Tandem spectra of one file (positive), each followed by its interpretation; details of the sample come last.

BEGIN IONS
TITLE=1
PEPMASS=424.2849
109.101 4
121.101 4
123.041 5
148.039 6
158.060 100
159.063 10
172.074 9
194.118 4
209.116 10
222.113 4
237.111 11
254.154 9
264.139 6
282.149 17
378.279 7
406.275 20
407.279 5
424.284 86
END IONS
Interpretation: Neutral losses: H2O to 406.275. Best ion formula, uncertain: C27H38NO3+. Confidence 0.87. Retention time: 6.3 min.

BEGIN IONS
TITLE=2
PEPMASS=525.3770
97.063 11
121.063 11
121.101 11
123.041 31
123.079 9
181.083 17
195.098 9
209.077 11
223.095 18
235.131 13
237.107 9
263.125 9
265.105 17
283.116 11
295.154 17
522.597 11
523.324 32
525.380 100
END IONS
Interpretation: Low-mass fragments fit 121.101 C9H13+. Retention time: 6.4 min.

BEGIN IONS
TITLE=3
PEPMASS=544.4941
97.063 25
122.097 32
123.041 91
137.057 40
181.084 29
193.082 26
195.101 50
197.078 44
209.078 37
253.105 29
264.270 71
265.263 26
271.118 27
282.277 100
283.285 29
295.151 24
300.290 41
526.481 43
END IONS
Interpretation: Neutral losses: H2O to 526.481. Ion C32H66NO5+, likely [M+H]+ of C32H65NO5; structure open. Retention time: 7.1 min.

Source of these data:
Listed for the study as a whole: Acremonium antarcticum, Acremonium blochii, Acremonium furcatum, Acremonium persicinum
Acquired on: impact HD
Preparation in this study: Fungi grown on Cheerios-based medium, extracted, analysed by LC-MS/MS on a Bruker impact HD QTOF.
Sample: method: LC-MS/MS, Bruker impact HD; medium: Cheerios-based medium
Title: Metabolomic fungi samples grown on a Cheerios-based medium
